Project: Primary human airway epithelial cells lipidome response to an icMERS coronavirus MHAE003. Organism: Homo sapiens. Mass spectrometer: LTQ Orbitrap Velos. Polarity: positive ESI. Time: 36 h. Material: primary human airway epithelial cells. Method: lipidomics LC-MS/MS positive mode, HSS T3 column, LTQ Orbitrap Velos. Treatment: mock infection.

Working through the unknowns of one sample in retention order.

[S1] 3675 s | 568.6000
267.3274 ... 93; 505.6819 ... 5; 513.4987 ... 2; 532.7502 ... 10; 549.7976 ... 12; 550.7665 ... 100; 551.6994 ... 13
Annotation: Likely inorganic or metal-containing ion. Confidence 0.65.

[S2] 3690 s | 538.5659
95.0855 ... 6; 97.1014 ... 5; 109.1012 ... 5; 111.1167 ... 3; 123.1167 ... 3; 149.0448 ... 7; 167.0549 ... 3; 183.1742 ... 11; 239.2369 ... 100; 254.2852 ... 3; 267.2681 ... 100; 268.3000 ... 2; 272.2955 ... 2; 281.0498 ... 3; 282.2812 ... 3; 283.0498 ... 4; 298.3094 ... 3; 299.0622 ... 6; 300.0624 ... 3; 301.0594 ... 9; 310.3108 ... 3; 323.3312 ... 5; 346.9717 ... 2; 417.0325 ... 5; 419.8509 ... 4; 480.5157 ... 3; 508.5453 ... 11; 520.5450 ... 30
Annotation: Fragments with one fitting formula: 97.1014 C7H13+, 95.0855 C7H11+.

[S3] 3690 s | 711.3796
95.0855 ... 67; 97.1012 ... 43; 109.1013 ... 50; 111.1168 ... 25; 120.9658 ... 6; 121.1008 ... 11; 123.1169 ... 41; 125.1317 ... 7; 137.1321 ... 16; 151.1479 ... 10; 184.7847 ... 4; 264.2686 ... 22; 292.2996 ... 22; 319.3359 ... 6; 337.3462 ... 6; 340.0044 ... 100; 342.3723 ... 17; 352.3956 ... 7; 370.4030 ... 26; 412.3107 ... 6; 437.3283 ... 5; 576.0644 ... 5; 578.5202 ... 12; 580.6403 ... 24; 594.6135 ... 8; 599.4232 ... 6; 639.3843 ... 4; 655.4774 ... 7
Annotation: Fragments with one fitting formula: 151.1479 C11H19+, 137.1321 C10H17+, 125.1317 C9H17+, 123.1169 C9H15+, 121.1008 C9H13+, 111.1168 C8H15+, 109.1013 C8H13+, 97.1012 C7H13+, 95.0855 C7H11+.

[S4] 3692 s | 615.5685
93.0698 ... 33 [C7H9+]; 95.0855 ... 100 [C7H11+]; 97.0649 ... 24 [C6H9O+]; 97.1013 ... 52 [C7H13+]; 107.0856 ... 38 [C8H11+]; 109.1014 ... 68 [C8H13+]; 111.1170 ... 17 [C8H15+]; 119.0856 ... 18 [C9H11+]; 121.1010 ... 56 [C9H13+]; 123.1168 ... 49 [C9H15+]; 135.1168 ... 50 [C10H15+]; 137.1323 ... 21 [C10H17+]; 149.1318 ... 18 [C11H17+]; 262.2522 ... 28; 263.2555 ... 18; 264.2683 ... 80; 265.2723 ... 38; 279.2682 ... 73 [C19H35O+]; 413.4189 ... 26; 414.4223 ... 26 [C30H54+•]; 441.4482 ... 31; 442.4519 ... 49 [C32H58+•]; 456.4659 ... 17 [C33H60+•]; 470.4826 ... 30 [C34H62+•]; 484.4992 ... 24 [C35H64+•]; 596.6249 ... 49; 597.5563 ... 24; 615.5603 ... 83
Annotation: Best ion formula, uncertain: C41H75O3+. Confidence 0.51.
Chance of each structure for C41H74O3 [M+H]+: 0.38 CCCCCC=CCC=CCCCCCCCCC1(CCCCCCCCC=CCC=CCCCCC)OCC(CCO)O1 | 0.62 something else

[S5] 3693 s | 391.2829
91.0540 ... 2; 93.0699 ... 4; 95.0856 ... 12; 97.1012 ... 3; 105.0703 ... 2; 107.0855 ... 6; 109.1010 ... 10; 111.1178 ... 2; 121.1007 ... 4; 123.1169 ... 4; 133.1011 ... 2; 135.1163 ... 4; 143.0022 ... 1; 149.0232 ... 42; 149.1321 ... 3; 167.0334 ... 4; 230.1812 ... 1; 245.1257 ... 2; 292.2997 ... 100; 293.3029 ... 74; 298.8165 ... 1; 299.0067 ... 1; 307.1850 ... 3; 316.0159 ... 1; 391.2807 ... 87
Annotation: Fragments with one fitting formula: 109.1010 C8H13+, 107.0855 C8H11+, 95.0856 C7H11+.

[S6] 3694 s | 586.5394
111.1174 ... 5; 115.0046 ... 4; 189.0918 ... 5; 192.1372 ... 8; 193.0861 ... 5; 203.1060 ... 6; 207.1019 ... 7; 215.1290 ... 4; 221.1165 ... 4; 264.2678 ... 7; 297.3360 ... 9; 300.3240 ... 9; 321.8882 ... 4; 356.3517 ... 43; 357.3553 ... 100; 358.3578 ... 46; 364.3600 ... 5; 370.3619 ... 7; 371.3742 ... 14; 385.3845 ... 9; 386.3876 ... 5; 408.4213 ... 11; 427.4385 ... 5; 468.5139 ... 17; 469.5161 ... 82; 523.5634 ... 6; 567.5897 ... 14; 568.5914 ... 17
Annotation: Best ion formula, uncertain: C35H72NO5+.

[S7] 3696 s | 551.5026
93.0700 ... 1; 95.0856 ... 84 [C7H11+]; 97.1012 ... 27 [C7H13+]; 99.0803 ... 2; 109.1012 ... 59 [C8H13+]; 111.1169 ... 8 [C8H15+]; 123.1168 ... 32 [C9H15+]; 125.1324 ... 5 [C9H17+]; 137.1324 ... 16 [C10H17+]; 140.1437 ... 1; 151.1477 ... 6 [C11H19+]; 165.1635 ... 4 [C12H21+]; 179.1796 ... 1; 221.2262 ... 7 [C16H29+]; 239.2369 ... 33 [C16H31O+]; 257.2487 ... 1; 266.2834 ... 3; 284.2939 ... 1; 284.3296 ... 1; 296.3312 ... 2; 298.3485 ... 1; 383.1384 ... 1; 439.2021 ... 4; 495.2654 ... 8; 522.5637 ... 1; 532.5372 ... 1; 551.5034 ... 100 [precursor]
Annotation: The ion is C35H67O4+. Class: Glycerolipids. Confidence 1.00.

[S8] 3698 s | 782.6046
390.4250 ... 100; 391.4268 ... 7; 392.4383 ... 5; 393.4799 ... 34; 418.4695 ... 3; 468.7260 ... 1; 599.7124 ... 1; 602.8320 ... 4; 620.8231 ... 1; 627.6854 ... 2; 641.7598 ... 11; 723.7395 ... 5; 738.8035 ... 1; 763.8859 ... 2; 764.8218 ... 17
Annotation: The ion is C45H85NO7P+. This scan alone may not settle the call.

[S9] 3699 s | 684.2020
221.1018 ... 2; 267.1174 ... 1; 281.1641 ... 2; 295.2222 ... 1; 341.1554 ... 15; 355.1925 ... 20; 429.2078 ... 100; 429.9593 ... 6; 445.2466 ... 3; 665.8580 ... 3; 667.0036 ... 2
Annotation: Likely siloxane background ion. This scan alone may not settle the call. Confidence 0.93.

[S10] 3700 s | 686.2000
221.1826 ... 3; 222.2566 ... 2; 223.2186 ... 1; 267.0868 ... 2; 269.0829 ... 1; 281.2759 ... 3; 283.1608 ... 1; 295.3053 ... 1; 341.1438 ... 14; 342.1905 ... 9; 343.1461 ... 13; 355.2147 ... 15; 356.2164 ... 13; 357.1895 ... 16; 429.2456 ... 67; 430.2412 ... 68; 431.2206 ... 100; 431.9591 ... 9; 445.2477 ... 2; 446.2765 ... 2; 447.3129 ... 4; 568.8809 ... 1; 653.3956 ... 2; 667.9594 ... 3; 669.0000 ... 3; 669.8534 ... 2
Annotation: Likely siloxane background ion. This scan alone may not settle the call. Confidence 0.93.

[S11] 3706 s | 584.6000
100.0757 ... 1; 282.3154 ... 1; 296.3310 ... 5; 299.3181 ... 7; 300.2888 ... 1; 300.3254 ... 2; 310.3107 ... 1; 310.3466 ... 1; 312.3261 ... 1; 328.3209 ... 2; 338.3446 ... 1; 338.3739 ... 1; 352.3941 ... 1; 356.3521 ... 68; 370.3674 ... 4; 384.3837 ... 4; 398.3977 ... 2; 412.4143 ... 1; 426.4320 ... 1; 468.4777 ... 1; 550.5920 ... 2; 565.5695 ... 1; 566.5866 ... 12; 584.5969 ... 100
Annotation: Ranked ion formulas (unconfirmed): C37H78NO3+ (92% of fragment height). The first would be C37H77NO3 as [M+H]+. If C37H78NO3+: fragment formulas: 566.5866 C37H76NO2+, 384.3837 C24H50NO2+, 370.3674 C23H48NO2+, 356.3521 C22H46NO2+, 296.3310 C20H42N+.

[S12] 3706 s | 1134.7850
91.0389 ... 2; 95.0850 ... 1; 97.0285 ... 4; 109.1012 ... 1; 121.1009 ... 2; 127.0389 ... 2; 135.1170 ... 2; 145.0501 ... 2; 163.0595 ... 1; 247.2416 ... 2; 252.2684 ... 22 [C17H34N+]; 264.2684 ... 100 [C18H34N+]; 266.2836 ... 2; 282.2792 ... 11 [C18H36NO+]; 366.3748 ... 2; 384.3839 ... 4 [C24H50NO2+]; 618.6172 ... 7; 630.6174 ... 26 [C42H80NO2+]; 632.6341 ... 12 [C42H82NO2+]; 648.6282 ... 8 [C42H82NO3+]
Annotation: Tentatively iGb3Cer d18:1/24:1, CCCCCCCCC=CCCCCCCCCCCCCCC(=O)NC(COC1OC(CO)C(OC2OC(CO)C(O)C(OC3OC(CO)C(O)C(O)C3O)C2O)C(O)C1O)C(O)C=CCCCCCCCCCCCCC or a related isomer (C60H111NO18, [M+H]+). Class: Sphingolipids. Confidence 0.53.
Chance of each structure for C60H111NO18 [M+H]+: 0.30 CCCCCCCCC=CCCCCCCCCCCCCCC(=O)NC(COC1OC(CO)C(OC2OC(CO)C(OC3OC(CO)C(O)C(O)C3O)C(O)C2O)C(O)C1O)C(O)C=CCCCCCCCCCCCCC | 0.22 iGb3Cer d18:1/24:1, CCCCCCCCC=CCCCCCCCCCCCCCC(=O)NC(COC1OC(CO)C(OC2OC(CO)C(O)C(OC3OC(CO)C(O)C(O)C3O)C2O)C(O)C1O)C(O)C=CCCCCCCCCCCCCC | 0.48 something else

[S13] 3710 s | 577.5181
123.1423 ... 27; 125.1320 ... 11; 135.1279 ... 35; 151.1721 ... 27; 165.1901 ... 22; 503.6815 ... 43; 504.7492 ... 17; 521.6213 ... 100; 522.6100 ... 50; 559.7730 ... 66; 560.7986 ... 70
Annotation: Likely inorganic or metal-containing ion. Confidence 0.65.

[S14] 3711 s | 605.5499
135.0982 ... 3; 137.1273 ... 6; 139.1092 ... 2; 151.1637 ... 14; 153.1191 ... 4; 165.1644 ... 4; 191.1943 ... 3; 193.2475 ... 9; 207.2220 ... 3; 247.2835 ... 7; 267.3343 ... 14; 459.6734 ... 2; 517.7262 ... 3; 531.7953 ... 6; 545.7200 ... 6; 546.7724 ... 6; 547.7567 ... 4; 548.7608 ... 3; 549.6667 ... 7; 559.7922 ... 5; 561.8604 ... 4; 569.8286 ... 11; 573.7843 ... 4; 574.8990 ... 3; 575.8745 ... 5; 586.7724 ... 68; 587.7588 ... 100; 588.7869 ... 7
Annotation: Likely inorganic or metal-containing ion. Confidence 0.65.

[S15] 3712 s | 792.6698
184.0733 ... 2; 252.2684 ... 12 [C17H34N+]; 264.2685 ... 100 [C18H34N+]; 266.2841 ... 1; 282.2791 ... 12 [C18H36NO+]; 292.2997 ... 3; 600.6080 ... 2; 612.6074 ... 3; 614.6236 ... 5 [C42H80NO+]; 630.6180 ... 3; 792.6688 ... 1 [precursor]
Annotation: Probably HexCer 42:2;O2, C48H91NO8, as [M+H-H2O]+. Confidence 0.82.

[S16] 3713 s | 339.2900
93.0700 ... 3 [C7H9+]; 95.0856 ... 16 [C7H11+]; 97.0649 ... 2 [C6H9O+]; 97.1012 ... 11 [C7H13+]; 99.0803 ... 1 [C6H11O+]; 107.0856 ... 4 [C8H11+]; 109.1012 ... 11 [C8H13+]; 111.0805 ... 2 [C7H11O+]; 111.1168 ... 5 [C8H15+]; 121.1011 ... 10 [C9H13+]; 123.1167 ... 4 [C9H15+]; 125.0961 ... 2 [C8H13O+]; 125.1324 ... 1 [C9H17+]; 135.1167 ... 11 [C10H15+]; 137.1321 ... 1 [C10H17+]; 139.1116 ... 2 [C9H15O+]; 149.1324 ... 6 [C11H17+]; 151.1480 ... 2 [C11H19+]; 153.1274 ... 2 [C10H17O+]; 163.1480 ... 3 [C12H19+]; 165.1637 ... 1 [C12H21+]; 167.1429 ... 1 [C11H19O+]; 177.1637 ... 2 [C13H21+]; 191.1799 ... 1 [C14H23+]; 205.1945 ... 1 [C15H25+]; 247.2418 ... 5 [C18H31+ (C3H8O3 lost)]; 265.2523 ... 7 [C18H33O+ (C3H6O2 lost)]; 339.2893 ... 100 [precursor]
Annotation: C21H39O3+; most likely C21H40O4 as [M+H-H2O]+. No structure assigned. Confidence 0.84.

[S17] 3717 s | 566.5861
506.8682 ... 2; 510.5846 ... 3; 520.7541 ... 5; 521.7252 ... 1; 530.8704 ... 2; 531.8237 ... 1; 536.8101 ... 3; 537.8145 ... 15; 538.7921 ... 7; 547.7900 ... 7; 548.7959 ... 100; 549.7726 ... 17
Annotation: The ion is C37H76NO2+. This scan alone may not settle the call.

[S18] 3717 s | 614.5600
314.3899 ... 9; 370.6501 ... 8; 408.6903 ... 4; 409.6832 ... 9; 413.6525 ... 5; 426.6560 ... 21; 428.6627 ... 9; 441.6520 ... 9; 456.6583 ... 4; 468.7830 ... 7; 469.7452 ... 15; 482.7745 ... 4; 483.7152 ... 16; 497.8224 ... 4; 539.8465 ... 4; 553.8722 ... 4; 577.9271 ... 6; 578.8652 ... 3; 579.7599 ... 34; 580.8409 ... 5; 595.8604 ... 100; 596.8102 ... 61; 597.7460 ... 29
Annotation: Likely inorganic or metal-containing ion. Confidence 0.65.

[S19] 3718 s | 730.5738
95.0855 ... 7 [C7H11+]; 97.0644 ... 4; 97.1008 ... 8 [C7H13+]; 101.0076 ... 3; 109.1008 ... 5 [C8H13+]; 121.1014 ... 6 [C9H13+]; 123.1165 ... 3; 149.1331 ... 4; 174.1976 ... 3; 184.0733 ... 69 [C5H15NO4P+]; 185.0757 ... 8; 247.2421 ... 4 [C18H31+]; 271.7508 ... 4; 281.3279 ... 3; 294.3140 ... 9 [C20H40N+]; 295.3179 ... 7; 339.2892 ... 95 [C21H39O3+]; 340.2926 ... 100; 342.3061 ... 5; 367.3192 ... 12 [C23H43O3+]; 368.3239 ... 18; 392.2911 ... 12 [C20H43NO4P+]; 393.2943 ... 13; 409.1437 ... 3; 437.9402 ... 3; 469.4398 ... 4; 675.5760 ... 4; 720.1814 ... 4
Annotation: The ion is C41H81NO7P+. Class: Glycerophospholipids. Confidence 0.97.
